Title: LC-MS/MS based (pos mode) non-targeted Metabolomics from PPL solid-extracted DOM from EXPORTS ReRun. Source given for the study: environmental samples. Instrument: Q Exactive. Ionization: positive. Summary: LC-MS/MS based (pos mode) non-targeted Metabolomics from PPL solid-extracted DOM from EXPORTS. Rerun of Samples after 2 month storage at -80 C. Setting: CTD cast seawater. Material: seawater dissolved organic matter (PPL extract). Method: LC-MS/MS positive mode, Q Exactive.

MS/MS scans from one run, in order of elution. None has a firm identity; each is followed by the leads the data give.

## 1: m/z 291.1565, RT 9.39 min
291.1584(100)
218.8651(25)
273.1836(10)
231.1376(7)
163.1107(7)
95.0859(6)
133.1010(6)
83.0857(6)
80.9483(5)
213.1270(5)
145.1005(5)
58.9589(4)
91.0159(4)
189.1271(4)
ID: Composition C15H24NaO4+; not identified further. Another ion of the same compound would help confirm this.

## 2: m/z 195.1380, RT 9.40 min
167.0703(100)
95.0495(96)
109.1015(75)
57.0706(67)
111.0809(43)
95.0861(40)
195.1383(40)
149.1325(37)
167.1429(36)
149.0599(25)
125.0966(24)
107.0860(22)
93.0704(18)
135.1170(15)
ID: Main product ions: 149.1325 C11H17+, 111.0809 C7H11O+, 109.1015 C8H13+, 95.0861 C7H11+, 95.0495 C6H7O+, 57.0706 C4H9+. Likely formula C12H18O2 ([M+H]+, ion C12H19O2+). (p = 0.83)

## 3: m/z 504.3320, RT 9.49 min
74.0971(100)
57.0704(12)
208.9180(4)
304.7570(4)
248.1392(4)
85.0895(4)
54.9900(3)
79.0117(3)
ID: Candidate ion formulas, none certain: C29H46NO6+ (score 0.62, explains 54%). Assuming C29H46NO6+: main product ions: 74.0971 C4H12N+, 57.0704 C4H9+.

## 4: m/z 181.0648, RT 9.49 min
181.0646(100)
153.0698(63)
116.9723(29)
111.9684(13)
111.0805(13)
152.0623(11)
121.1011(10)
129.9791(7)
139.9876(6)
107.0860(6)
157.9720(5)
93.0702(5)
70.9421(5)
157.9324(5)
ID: Composition C13H9O+; not identified further.

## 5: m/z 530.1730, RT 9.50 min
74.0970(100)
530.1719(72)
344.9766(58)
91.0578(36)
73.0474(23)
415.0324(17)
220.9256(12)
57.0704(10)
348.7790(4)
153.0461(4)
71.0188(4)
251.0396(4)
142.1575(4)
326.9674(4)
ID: Small ions: 74.0970 C4H12N+, 57.0704 C4H9+.

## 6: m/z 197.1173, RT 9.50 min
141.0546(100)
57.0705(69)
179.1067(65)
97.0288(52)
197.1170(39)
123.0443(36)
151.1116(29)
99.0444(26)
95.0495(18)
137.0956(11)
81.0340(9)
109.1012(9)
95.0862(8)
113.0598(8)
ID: Main product ions: 179.1067 C11H15O2+, 141.0546 C7H9O3+, 97.0288 C5H5O2+, 57.0705 C4H9+. Likely formula C11H16O3 ([M+H]+, ion C11H17O3+). (p = 0.80)

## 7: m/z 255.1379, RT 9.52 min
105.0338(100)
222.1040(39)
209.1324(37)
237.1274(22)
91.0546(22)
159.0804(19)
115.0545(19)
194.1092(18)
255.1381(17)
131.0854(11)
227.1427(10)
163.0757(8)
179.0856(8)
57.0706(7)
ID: Likely formula C17H18O2 ([M+H]+, ion C17H19O2+). (p = 0.87)

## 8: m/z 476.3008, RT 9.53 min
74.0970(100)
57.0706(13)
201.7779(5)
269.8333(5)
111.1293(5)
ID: Composition C27H42NO6+; not identified further. This scan alone may not settle the call. (p = 0.93)

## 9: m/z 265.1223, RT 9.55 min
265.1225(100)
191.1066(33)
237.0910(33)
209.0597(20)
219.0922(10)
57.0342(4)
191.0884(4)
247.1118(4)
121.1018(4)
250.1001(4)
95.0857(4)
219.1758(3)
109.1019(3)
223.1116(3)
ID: Likely formula C18H16O2 ([M+H]+, ion C18H17O2+). (p = 0.84)

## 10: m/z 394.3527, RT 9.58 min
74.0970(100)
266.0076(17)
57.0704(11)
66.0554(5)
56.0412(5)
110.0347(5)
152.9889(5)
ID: Small ions: 74.0970 C4H12N+, 57.0704 C4H9+.

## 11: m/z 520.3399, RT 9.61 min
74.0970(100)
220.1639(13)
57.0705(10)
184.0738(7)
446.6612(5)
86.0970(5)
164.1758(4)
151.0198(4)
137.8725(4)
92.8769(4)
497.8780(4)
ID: Main product ions: 184.0738 C5H15NO4P+, 86.0970 C5H12N+, 74.0970 C4H12N+, 57.0705 C4H9+. Composition C26H51NO7P+; not identified further. Class: Glycerophospholipids. (p = 1.00)

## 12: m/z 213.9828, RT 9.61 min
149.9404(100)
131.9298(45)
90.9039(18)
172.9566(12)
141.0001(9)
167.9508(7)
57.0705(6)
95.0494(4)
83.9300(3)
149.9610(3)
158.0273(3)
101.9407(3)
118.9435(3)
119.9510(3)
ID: Likely inorganic or metal-containing ion. (p = 0.80)

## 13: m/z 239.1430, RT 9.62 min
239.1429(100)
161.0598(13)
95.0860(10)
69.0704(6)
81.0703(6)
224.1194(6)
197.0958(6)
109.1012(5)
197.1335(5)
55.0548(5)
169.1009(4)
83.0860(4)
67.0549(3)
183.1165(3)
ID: Fragments: 95.0860 C7H11+, 69.0704 C5H9+. Composition C17H19O+; not identified further. (p = 0.98)

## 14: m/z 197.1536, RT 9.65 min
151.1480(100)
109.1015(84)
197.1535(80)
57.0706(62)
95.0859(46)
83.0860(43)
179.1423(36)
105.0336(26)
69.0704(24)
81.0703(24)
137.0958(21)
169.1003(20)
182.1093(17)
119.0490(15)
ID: Assigned ions: 151.1480 C11H19+, 109.1015 C8H13+, 95.0859 C7H11+, 83.0860 C6H11+, 69.0704 C5H9+, 57.0706 C4H9+. Likely formula C12H20O2 ([M+H]+, ion C12H21O2+). (p = 0.80)

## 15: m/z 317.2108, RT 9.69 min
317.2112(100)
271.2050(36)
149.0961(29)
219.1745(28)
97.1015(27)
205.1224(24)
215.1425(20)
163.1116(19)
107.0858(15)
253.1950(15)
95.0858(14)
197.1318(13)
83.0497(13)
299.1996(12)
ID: Peaks explained: 219.1745 C15H23O+, 149.0961 C10H13O+. Composition C20H29O3+; not identified further. (p = 1.00).
Structure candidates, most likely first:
  12% 7-oxo-13-epi-pimara-8,15-dien-18-oic acid, C=CC1(C)CCC2=C(C1)C(=O)CC1C(C)(C(=O)O)CCCC21C as [M+H]+
  8% C=CC1(C)CCC2=C(CCC3C(C)(C(=O)O)CCCC23C)C1=O as [M+H]+
  6% C=CC1(C)CC2CCC3C(C)(C(=O)O)CCCC3(C)C2=CC1=O as [M+H]+
  4% CC(C)C1(O)C=C2C(=O)CC3C(C)(C(=O)O)CCCC3(C)C2CC1 as [M+H-H2O]+
  3% CC(C)C1=CCC2C(=CCC3C(C)(C(=O)O)CCCC23C)C1=O as [M+H]+
  67% not listed

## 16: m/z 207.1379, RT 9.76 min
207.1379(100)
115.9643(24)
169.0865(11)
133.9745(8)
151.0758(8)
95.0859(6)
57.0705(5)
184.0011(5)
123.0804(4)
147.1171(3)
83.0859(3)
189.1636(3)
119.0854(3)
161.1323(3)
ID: Assigned ions: 151.0758 C9H11O2+, 95.0859 C7H11+, 57.0705 C4H9+. Composition C13H19O2+; not identified further.

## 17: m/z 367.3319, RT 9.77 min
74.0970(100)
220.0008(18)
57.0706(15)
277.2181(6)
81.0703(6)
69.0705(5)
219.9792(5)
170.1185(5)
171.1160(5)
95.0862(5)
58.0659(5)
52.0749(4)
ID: Fragments: 81.0703 C6H9+, 74.0970 C4H12N+, 57.0706 C4H9+. Tentative composition C22H43N2O2+. (p = 0.68).
Structure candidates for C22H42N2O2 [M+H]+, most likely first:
  9% N',N'-diethyloctadec-9-enediamide, CCN(CC)C(=O)CCCCCCCC=CCCCCCCCC(N)=O
  91% not listed

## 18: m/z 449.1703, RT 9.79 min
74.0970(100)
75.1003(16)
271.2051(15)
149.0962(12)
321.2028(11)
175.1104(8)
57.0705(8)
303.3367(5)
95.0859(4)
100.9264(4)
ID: Small ions: 149.0962 C10H13O+, 74.0970 C4H12N+, 57.0705 C4H9+.

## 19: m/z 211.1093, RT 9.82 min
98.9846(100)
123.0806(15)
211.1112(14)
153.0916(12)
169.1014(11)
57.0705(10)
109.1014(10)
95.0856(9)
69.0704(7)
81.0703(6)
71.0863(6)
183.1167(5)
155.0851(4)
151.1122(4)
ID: Fragments: 123.0806 C8H11O+, 109.1014 C8H13+, 98.9846 H4O4P+, 57.0705 C4H9+. Tentative composition C8H20O4P+. (p = 0.73)

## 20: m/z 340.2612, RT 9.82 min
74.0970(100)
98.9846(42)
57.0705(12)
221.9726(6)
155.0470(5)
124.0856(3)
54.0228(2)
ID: Small ions: 74.0970 C4H12N+, 57.0705 C4H9+.

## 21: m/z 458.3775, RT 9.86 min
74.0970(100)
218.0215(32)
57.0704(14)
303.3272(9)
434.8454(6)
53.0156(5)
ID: Small ions: 74.0970 C4H12N+, 57.0704 C4H9+.

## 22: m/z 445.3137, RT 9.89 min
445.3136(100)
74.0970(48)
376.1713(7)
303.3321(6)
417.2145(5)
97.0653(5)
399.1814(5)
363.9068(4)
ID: Composition C22H46NaO7+; not identified further. Another ion of the same compound would help confirm this.

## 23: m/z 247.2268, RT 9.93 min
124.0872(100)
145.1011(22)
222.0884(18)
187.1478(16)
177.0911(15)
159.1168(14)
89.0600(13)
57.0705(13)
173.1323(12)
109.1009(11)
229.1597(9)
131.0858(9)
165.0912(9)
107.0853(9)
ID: Composition C14H31O3+; not identified further. This scan alone may not settle the call.

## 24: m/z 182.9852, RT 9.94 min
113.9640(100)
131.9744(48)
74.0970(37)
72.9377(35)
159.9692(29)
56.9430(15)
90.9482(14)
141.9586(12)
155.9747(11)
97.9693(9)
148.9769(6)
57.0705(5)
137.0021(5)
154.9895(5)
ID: Likely inorganic or metal-containing ion. (p = 0.80)

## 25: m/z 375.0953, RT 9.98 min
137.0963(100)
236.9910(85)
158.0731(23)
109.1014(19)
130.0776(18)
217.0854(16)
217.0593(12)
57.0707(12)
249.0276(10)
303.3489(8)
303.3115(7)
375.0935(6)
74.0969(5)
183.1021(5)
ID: Small ions: 137.0963 C9H13O+, 109.1014 C8H13+, 74.0969 C4H12N+.

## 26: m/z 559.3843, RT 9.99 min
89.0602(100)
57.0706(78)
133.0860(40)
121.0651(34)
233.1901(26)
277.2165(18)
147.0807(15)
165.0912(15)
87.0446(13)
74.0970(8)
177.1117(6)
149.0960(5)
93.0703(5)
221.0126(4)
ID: Assigned ions: 89.0602 C4H9O2+, 57.0706 C4H9+. [M+H]+ of C30H54O9, probably Anapoe-X-114, CC(C)(C)CC(C)(C)c1ccc(OCCOCCOCCOCCOCCOCCOCCOCCO)cc1. Class: Benzene and substituted derivatives. (p = 0.70).
Structure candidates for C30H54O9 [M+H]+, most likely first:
  70% Anapoe-X-114, CC(C)(C)CC(C)(C)c1ccc(OCCOCCOCCOCCOCCOCCOCCOCCO)cc1
  30% not listed

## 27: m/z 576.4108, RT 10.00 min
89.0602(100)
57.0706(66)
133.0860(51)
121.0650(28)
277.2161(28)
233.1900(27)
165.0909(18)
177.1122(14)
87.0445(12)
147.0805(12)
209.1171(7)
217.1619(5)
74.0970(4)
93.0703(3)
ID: [M+NH4]+ of C30H54O9; best candidate, uncertain: Anapoe-X-114, CC(C)(C)CC(C)(C)c1ccc(OCCOCCOCCOCCOCCOCCOCCOCCO)cc1. (p = 0.53).
Structure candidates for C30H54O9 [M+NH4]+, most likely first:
  53% Anapoe-X-114, CC(C)(C)CC(C)(C)c1ccc(OCCOCCOCCOCCOCCOCCOCCOCCO)cc1
  11% CCCCCCCCc1ccc(OCCOCCOCCOCCOCCOCCOCCOCCO)cc1
  36% not listed

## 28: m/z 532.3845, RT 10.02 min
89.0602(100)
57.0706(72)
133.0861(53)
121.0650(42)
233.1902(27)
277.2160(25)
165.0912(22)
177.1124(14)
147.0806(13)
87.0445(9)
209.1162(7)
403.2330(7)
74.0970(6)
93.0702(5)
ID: [M+NH4]+ of C28H50O8, probably CC(C)(C)CC(C)(C)c1ccc(OCCOCCOCCOCCOCCOCCOCCO)cc1. Class: Benzene and substituted derivatives. (p = 0.78).
Structure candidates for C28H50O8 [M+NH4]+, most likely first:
  78% CC(C)(C)CC(C)(C)c1ccc(OCCOCCOCCOCCOCCOCCOCCO)cc1
  22% not listed

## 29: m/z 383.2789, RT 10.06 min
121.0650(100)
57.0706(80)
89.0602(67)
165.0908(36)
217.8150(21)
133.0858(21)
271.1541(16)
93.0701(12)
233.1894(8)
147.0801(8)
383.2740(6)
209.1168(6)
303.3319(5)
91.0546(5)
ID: Fragment formulas: 165.0908 C10H13O2+, 121.0650 C8H9O+, 57.0706 C4H9+. [M+H]+ of C22H38O5, probably Triton X-45(n=4), CC(C)(C)CC(C)(C)c1ccc(OCCOCCOCCOCCO)cc1. Class: Benzene and substituted derivatives. (p = 0.76).
Structure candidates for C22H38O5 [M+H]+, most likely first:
  76% Triton X-45(n=4), CC(C)(C)CC(C)(C)c1ccc(OCCOCCOCCOCCO)cc1
  24% not listed
